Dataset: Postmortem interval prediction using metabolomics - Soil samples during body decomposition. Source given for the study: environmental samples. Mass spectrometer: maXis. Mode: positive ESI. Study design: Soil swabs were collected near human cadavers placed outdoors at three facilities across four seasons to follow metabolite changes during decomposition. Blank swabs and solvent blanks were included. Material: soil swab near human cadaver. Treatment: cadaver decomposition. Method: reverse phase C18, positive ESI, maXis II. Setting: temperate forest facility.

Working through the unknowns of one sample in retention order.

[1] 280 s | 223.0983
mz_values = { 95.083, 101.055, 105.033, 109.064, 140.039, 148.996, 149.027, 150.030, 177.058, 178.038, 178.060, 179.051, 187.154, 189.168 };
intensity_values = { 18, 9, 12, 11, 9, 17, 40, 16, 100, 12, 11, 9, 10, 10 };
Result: Tentative composition C12H15O4+. A better scan would help confirm this. Much of the strong signal is not assigned to this ion.

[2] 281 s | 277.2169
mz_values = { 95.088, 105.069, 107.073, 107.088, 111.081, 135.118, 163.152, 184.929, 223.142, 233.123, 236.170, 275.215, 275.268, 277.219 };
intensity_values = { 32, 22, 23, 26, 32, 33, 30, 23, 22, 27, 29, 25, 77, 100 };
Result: Tentative composition C18H29O2+. A better scan would help confirm this. Much of the strong signal is not assigned to this ion.

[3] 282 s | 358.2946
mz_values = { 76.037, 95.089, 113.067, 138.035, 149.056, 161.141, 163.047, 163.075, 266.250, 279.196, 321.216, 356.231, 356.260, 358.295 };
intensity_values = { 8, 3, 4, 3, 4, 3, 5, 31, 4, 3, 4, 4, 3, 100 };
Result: Small ions: 161.141 C6H17N4O+. Formula candidates: C20H40NO4+ (score 0.22, explains 31%). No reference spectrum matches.

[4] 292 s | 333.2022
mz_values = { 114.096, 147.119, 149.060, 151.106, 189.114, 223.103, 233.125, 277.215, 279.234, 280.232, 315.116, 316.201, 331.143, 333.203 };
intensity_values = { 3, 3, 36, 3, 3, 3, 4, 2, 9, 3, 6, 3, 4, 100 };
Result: Tentative composition C20H29O4+. A better scan would help confirm this.
Peaks: 149.060: C9H9O2+; 189.114: C9H17O4+; 277.215: C18H29O2+; 333.203: precursor

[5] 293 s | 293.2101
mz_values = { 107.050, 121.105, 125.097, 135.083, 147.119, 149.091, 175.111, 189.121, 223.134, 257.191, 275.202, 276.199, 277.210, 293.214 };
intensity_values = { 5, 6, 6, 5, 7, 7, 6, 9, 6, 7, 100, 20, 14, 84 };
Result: Likely formula C18H28O3 ([M+H]+, ion C18H29O3+).
Peaks: 107.050: C7H7O+; 125.097: C8H13O+; 175.111: C12H15O+; 223.134: C13H19O3+; 257.191: C18H25O+; 275.202: C18H27O2+; 293.214: precursor

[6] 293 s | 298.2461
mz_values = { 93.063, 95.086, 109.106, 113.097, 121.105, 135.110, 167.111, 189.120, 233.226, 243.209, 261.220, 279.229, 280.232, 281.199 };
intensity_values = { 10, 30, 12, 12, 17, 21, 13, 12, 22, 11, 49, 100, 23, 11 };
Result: Tentative composition C18H33O3+. The selected precursor is its M+1 isotope peak.

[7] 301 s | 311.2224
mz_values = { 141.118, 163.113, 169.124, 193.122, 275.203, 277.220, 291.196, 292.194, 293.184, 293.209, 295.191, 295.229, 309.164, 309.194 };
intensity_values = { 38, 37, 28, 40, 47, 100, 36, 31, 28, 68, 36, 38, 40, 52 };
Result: Tentative composition C18H31O4+. A better scan would help confirm this. Much of the strong signal is not assigned to this ion.

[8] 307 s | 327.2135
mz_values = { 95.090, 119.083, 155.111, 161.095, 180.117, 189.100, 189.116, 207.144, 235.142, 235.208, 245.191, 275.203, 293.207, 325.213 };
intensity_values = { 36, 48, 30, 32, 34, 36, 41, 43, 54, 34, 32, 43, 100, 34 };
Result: Tentative composition C18H31O5+. A better scan would help confirm this. Much of the strong signal is not assigned to this ion.

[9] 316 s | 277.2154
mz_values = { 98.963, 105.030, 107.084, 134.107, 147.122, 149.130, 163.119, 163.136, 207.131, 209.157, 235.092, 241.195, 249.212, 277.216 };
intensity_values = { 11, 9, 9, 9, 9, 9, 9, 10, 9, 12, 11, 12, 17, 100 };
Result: Tentative composition C18H29O2+. A better scan would help confirm this.

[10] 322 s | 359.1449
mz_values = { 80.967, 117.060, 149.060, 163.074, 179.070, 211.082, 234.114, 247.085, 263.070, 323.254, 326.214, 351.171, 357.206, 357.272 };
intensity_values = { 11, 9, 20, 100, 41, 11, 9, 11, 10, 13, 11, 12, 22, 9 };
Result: Likely formula C20H22O6 ([M+H]+, ion C20H23O6+). A better scan would help confirm this.
Peaks: 149.060: C9H9O2+; 163.074: C10H11O2+; 179.070: C10H11O3+; 263.070: C17H11O3+

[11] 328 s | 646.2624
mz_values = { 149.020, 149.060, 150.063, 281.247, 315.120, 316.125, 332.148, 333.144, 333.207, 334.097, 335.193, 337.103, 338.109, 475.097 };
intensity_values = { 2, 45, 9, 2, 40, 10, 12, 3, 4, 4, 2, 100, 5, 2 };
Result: [2M+NH4]+ of C18H18O5; best candidate, uncertain: Diethylene glycol dibenzoate, O=C(OCCOCCOC(=O)c1ccccc1)c1ccccc1. Another ion of the same compound would help confirm this.
Peaks: 149.060: C9H9O2+; 332.148: C18H22NO5+

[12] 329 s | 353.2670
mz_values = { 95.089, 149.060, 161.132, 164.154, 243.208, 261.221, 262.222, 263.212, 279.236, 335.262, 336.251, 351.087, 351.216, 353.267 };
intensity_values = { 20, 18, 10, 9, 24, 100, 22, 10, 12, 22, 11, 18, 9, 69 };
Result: Likely formula C21H36O4 ([M+H]+, ion C21H37O4+).
Peaks: 149.060: C9H9O2+; 161.132: C12H17+; 243.208: C18H27+; 261.221: C18H29O+; 353.267: precursor

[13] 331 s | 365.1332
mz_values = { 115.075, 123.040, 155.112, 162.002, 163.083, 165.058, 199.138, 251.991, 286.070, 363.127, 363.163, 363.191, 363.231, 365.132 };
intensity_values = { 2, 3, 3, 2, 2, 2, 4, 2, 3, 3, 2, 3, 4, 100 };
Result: The ion is C20H22NaO5+. Another ion of the same compound would help confirm this.

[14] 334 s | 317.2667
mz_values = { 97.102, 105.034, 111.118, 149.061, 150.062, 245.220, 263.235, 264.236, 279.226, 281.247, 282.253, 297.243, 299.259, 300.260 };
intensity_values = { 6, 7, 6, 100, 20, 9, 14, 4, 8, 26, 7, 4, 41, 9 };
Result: Likely formula C18H36O4 ([M+H]+, ion C18H37O4+).

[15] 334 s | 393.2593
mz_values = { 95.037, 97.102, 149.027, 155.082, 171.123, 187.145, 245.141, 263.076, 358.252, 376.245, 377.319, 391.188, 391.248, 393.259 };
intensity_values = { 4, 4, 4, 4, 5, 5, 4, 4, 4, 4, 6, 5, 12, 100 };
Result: Small ions: 97.102 C7H13+. Formula: undetermined. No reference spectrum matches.

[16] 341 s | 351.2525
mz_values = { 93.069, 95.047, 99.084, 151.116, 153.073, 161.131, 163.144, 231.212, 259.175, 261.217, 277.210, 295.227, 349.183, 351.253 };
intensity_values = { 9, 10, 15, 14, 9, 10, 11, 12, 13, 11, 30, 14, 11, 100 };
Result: Tentative composition C21H35O4+. A better scan would help confirm this.

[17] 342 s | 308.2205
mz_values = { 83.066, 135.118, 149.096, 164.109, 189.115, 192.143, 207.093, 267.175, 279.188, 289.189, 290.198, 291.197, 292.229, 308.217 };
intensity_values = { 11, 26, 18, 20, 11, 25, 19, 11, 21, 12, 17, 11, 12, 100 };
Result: Small ions: 135.118 C10H15+. Formula: undetermined. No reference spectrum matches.

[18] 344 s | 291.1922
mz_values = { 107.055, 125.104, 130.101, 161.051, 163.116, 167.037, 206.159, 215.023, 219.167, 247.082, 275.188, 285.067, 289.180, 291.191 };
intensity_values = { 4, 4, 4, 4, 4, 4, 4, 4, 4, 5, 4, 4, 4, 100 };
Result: Tentative composition C16H28NaO3+. Another ion of the same compound would help confirm this.

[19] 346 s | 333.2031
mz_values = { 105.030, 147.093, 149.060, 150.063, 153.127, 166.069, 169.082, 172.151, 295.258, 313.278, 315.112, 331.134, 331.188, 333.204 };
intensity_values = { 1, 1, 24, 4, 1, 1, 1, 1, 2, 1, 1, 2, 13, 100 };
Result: Tentative composition C20H29O4+. A better scan would help confirm this.
Peaks: 149.060: C9H9O2+; 153.127: C10H17O+; 333.204: precursor

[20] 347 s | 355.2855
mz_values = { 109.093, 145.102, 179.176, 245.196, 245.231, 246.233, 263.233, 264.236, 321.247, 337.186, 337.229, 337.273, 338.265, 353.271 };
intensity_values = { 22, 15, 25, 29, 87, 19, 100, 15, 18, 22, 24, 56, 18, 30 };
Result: The ion is C21H39O4+. A better scan would help confirm this. Much of the strong signal is not assigned to this ion.

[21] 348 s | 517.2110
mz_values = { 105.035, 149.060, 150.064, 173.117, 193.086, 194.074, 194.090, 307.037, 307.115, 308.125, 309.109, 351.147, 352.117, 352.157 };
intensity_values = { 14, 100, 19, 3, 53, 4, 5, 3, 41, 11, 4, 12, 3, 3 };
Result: Tentative composition C27H33O10+. A better scan would help confirm this.
Candidates for C27H32O10 [M+H]+, with the chance of each: O=C(CCCC(=O)OCCOCCOC(=O)c1ccccc1)OCCOCCOC(=O)c1ccccc1 (in silico) 0.10; not listed 0.90
Peaks: 105.035: C7H5O+; 149.060: C9H9O2+; 193.086: C11H13O3+; 307.115: C16H19O6+; 309.109: C19H17O4+; 351.147: C18H23O7+

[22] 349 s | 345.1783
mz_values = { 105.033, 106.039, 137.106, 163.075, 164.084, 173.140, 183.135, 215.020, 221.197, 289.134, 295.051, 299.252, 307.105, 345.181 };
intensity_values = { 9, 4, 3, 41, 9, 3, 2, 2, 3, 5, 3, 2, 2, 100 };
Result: Tentative composition C19H25N2O4+. A better scan would help confirm this.
Peaks: 105.033: C7H5O+; 137.106: C8H13N2+; 163.075: C10H11O2+; 345.181: precursor

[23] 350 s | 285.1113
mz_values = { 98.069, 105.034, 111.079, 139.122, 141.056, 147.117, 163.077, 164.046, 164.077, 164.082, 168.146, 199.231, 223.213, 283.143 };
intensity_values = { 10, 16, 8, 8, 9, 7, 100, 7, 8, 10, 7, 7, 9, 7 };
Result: Likely formula C17H16O4 ([M+H]+, ion C17H17O4+). Likely class: Benzene and substituted derivatives.
Candidates for C17H16O4 [M+H]+, with the chance of each: CC(COC(=O)c1ccccc1)OC(=O)c1ccccc1 0.50; 3-benzoyloxypropyl benzoate, O=C(OCCCOC(=O)c1ccccc1)c1ccccc1 0.07; not listed 0.43
Peaks: 105.034: C7H5O+; 111.079: C7H11O+; 141.056: C7H9O3+; 163.077: C10H11O2+

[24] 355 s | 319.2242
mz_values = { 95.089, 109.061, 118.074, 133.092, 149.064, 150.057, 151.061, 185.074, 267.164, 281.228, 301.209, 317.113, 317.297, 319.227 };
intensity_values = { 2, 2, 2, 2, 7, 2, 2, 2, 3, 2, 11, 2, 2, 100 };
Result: Tentative composition C18H32NaO3+. Another ion of the same compound would help confirm this.

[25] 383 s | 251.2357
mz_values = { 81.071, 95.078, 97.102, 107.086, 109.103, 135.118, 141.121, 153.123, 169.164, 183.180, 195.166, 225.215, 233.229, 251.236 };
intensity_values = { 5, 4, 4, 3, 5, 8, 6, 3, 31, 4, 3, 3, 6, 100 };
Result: Tentative composition C17H31O+.

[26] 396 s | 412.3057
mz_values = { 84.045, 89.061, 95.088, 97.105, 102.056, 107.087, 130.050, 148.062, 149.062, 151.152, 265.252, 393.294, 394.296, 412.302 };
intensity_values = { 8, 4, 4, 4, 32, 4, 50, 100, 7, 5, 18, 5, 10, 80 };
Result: A weak lead: FA 18:1 amide of glutamic acid, C23H41NO5, [M+H]+.
Peaks: 84.045: C4H6NO+; 102.056: C4H8NO2+; 107.087: C8H11+; 130.050: C5H8NO3+; 148.062: C5H10NO4+; 265.252: C18H33O+; 394.296: C23H40NO4+; 412.302: precursor

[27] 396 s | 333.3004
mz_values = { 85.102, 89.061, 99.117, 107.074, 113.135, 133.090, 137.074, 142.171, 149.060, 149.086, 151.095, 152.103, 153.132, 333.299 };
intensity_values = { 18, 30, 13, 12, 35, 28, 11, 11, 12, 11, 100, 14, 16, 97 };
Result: Likely formula C19H40O4 ([M+H]+, ion C19H41O4+). A better scan would help confirm this.
Candidates for C19H40O4 [M+H]+, with the chance of each: 2-[2-(2-tridecoxyethoxy)ethoxy]ethanol, CCCCCCCCCCCCCOCCOCCOCCO 0.27; 1-[2-[2-(2-hexoxyethoxy)ethoxy]ethoxy]heptane, CCCCCCCOCCOCCOCCOCCCCCC 0.03; not listed 0.70
Peaks: 85.102: C6H13+; 99.117: C7H15+; 151.095: C6H15O4+; 333.299: precursor

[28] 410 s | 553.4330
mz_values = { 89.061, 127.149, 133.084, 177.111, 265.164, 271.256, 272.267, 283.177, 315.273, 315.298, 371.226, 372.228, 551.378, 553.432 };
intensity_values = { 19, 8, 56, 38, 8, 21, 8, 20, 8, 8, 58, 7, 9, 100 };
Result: Tentative composition C29H61O9+. A better scan would help confirm this.
Peaks: 89.061: C4H9O2+; 127.149: C9H19+; 133.084: C6H13O3+; 177.111: C8H17O4+; 265.164: C12H25O6+; 283.177: C12H27O7+; 371.226: C16H35O9+; 553.432: precursor

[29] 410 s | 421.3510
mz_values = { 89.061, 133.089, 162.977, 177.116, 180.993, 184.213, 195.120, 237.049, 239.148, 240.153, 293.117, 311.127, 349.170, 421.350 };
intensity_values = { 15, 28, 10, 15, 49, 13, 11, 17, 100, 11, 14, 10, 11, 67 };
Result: Tentative composition C23H49O6+. Much of the strong signal is not assigned to this ion.
